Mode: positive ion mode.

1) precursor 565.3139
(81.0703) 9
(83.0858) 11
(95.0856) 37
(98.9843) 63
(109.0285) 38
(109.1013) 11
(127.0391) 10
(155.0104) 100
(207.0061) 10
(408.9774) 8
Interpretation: Tentative composition C27H50O10P+. Eluted at 6.6 min.
Peak assignments: m/z 207.0061 C6H8O6P+; m/z 155.0104 C3H8O5P+; m/z 127.0391 C6H7O3+; m/z 109.1013 C8H13+; m/z 109.0285 C6H5O2+; m/z 98.9843 H4O4P+; m/z 95.0856 C7H11+; m/z 83.0858 C6H11+; m/z 81.0703 C6H9+

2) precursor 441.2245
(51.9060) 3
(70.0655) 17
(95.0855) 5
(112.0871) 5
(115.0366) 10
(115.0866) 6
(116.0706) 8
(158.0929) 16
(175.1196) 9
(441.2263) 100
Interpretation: Tentative composition C22H29N6O4+. Eluted at 6.7 min.
Peak assignments: m/z 441.2263 precursor; m/z 175.1196 C6H15N4O2+; m/z 158.0929 C6H12N3O2+; m/z 116.0706 C5H10NO2+; m/z 115.0866 C5H11N2O+; m/z 112.0871 C5H10N3+; m/z 95.0855 C7H11+; m/z 70.0655 C4H8N+
Ranked candidates for C22H28N6O4 [M+H]+: 16% NC(=O)C1CCCN1C(=O)C(CCCN=C(N)N)NC(=O)c1ccc2ccccc2c1O; 11% NC(N)=NCCCC(NC(=O)C(Cc1ccccc1)NC(=O)c1ccccc1N)C(=O)O; 73% not listed

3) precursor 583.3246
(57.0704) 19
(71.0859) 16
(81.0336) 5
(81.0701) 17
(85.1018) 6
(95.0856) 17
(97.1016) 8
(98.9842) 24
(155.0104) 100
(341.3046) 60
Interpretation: Probably LPI 18:0, C27H53O12P, as [M+H-H2O]+. Eluted at 6.7 min.
Peak assignments: m/z 341.3046 C21H41O3+; m/z 155.0104 C3H8O5P+; m/z 98.9842 H4O4P+; m/z 97.1016 C7H13+; m/z 95.0856 C7H11+; m/z 85.1018 C6H13+; m/z 81.0701 C6H9+; m/z 81.0336 C5H5O+; m/z 71.0859 C5H11+; m/z 57.0704 C4H9+

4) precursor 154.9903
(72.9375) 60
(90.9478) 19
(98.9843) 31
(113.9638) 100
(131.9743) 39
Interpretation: Likely inorganic or metal-containing ion. Eluted at 6.7 min.

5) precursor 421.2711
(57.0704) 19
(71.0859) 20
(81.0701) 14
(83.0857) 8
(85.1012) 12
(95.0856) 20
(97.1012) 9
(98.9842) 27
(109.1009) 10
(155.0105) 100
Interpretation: Tentative composition C23H42KO4+. Another ion of the same compound would help confirm this. Eluted at 6.7 min.
Peak assignments: m/z 155.0105 C5H8KO3+; m/z 109.1009 C8H13+; m/z 98.9842 C2H4KO2+; m/z 97.1012 C7H13+; m/z 95.0856 C7H11+; m/z 85.1012 C6H13+; m/z 83.0857 C6H11+; m/z 81.0701 C6H9+; m/z 71.0859 C5H11+; m/z 57.0704 C4H9+

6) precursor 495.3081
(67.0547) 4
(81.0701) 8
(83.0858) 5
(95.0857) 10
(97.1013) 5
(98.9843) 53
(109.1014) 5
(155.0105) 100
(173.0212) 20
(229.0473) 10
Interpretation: Ion C24H48O8P+, likely [M+H]+ of C24H47O8P; structure open. Likely class: Glycerophospholipids. Eluted at 6.8 min.
Peak assignments: m/z 229.0473 C6H14O7P+; m/z 173.0212 C3H10O6P+; m/z 155.0105 C3H8O5P+; m/z 109.1014 C8H13+; m/z 98.9843 H4O4P+; m/z 97.1013 C7H13+; m/z 95.0857 C7H11+; m/z 83.0858 C6H11+; m/z 81.0701 C6H9+; m/z 67.0547 C5H7+

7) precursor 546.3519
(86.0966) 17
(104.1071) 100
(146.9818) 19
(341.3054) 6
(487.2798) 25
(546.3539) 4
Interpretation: Ion C26H54NNaO7P+, likely [M+Na]+ of C26H54NO7P; structure open. Eluted at 6.8 min.
Peak assignments: m/z 546.3539 precursor; m/z 487.2798 C23H45NaO7P+ (loss of C3H9N); m/z 341.3054 C21H41O3+; m/z 146.9818 C2H5NaO4P+; m/z 104.1071 C5H14NO+; m/z 86.0966 C5H12N+

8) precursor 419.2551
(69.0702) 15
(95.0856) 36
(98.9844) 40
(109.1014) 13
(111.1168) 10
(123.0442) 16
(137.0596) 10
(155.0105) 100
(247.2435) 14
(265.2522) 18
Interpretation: Composition C21H40O6P+; not identified further. Eluted at 6.9 min.
Peak assignments: m/z 265.2522 C18H33O+; m/z 155.0105 C3H8O5P+; m/z 137.0596 C8H9O2+; m/z 123.0442 C7H7O2+; m/z 111.1168 C8H15+; m/z 109.1014 C8H13+; m/z 98.9844 H4O4P+; m/z 95.0856 C7H11+; m/z 69.0702 C5H9+

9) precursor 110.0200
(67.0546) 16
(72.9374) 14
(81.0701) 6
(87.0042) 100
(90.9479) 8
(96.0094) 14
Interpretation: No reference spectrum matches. No confident formula. Eluted at 6.9 min.

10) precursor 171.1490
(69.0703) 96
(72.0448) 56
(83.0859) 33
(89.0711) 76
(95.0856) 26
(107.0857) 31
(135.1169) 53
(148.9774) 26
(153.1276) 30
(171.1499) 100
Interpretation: Ion C9H19N2O+, likely [M+H]+ of C9H18N2O; structure open. A better scan would help confirm this. Eluted at 6.9 min.
Peak assignments: m/z 171.1499 precursor; m/z 107.0857 C8H11+ (loss of CH8N2O); m/z 95.0856 C7H11+ (loss of C2H8N2O); m/z 89.0711 C3H9N2O+ (loss of C6H10); m/z 83.0859 C6H11+ (loss of C3H8N2O); m/z 72.0448 C3H6NO+ (loss of C6H13N); m/z 69.0703 C5H9+

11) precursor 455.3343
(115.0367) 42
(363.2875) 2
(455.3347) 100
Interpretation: Ion C24H48NaO6+, likely [M+Na]+ of C24H48O6; structure open. Eluted at 7.0 min.
Peak assignments: m/z 455.3347 precursor; m/z 363.2875 C21H40NaO3+ (loss of C3H8O3); m/z 115.0367 C3H8NaO3+

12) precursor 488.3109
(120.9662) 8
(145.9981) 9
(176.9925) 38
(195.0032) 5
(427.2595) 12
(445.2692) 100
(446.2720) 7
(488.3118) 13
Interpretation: Probably LPE O-18:1, C23H48NO6P, as [M+Na]+. Eluted at 7.0 min.
Peak assignments: m/z 488.3118 precursor; m/z 445.2692 C21H43NaO6P+ (loss of C2H5N); m/z 427.2595 C21H41NaO5P+ (loss of C2H7NO); m/z 195.0032 C3H9NaO6P+; m/z 176.9925 C3H7NaO5P+; m/z 145.9981 C2H6NNaO3P+

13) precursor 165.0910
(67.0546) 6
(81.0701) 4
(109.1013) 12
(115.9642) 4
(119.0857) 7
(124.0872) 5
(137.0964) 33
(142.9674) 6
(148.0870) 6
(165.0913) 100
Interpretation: Tentatively Duroquinone, CC1=C(C)C(=O)C(C)=C(C)C1=O (C10H12O2, [M+H]+). Eluted at 7.1 min.
Peak assignments: m/z 165.0913 precursor; m/z 137.0964 C9H13O+ (loss of CO); m/z 119.0857 C9H11+ (loss of CH2O2); m/z 109.1013 C8H13+ (loss of C2O2); m/z 81.0701 C6H9+ (loss of C4H4O2); m/z 67.0546 C5H7+ (loss of C5H6O2)
Ranked candidates for C10H12O2 [M+H]+: 61% Duroquinone, CC1=C(C)C(=O)C(C)=C(C)C1=O; 39% not listed

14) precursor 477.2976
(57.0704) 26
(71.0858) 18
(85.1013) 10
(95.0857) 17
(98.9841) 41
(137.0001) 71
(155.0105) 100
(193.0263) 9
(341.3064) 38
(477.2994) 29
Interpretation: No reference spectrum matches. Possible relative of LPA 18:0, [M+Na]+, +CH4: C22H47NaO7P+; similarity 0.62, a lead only. Tentative formulas, best first: C24H46O7P+ (score 0.56, explains 85%). The first would be C24H45O7P as [M+H]+. Under C24H46O7P+: peaks explained: 341.3064 C21H41O3+, 193.0263 C6H10O5P+, 155.0105 C3H8O5P+, 137.0001 C3H6O4P+, 98.9841 H4O4P+, 95.0857 C7H11+, 85.1013 C6H13+, 71.0858 C5H11+, 57.0704 C4H9+. Eluted at 7.2 min.

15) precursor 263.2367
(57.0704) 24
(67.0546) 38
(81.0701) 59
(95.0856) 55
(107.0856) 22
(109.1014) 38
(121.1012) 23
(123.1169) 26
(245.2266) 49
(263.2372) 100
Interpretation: Composition C18H31O+; not identified further. Likely class: Fatty Acyls. Eluted at 7.2 min.
Peak assignments: m/z 263.2372 precursor; m/z 245.2266 C18H29+ (loss of H2O); m/z 123.1169 C9H15+; m/z 121.1012 C9H13+; m/z 109.1014 C8H13+; m/z 107.0856 C8H11+; m/z 95.0856 C7H11+; m/z 81.0701 C6H9+; m/z 67.0546 C5H7+; m/z 57.0704 C4H9+

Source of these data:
Organism or sample type: Mus musculus
Instrument: Q Exactive
Study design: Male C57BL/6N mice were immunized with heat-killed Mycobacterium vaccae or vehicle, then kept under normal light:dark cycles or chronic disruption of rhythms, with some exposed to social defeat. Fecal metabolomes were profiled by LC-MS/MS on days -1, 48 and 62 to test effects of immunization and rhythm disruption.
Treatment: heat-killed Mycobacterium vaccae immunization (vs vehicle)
Material: feces
Time: day -1
Setting: normal light:dark cycle
Strain: C57BL/6N
Social defeat: SD
Method: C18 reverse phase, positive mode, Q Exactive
Latitude and longitude as deposited: 40.10 N, 107.25 W
Study: ONR Primary - Stool
Tags: GNPS, stool, sleep, metabolomics
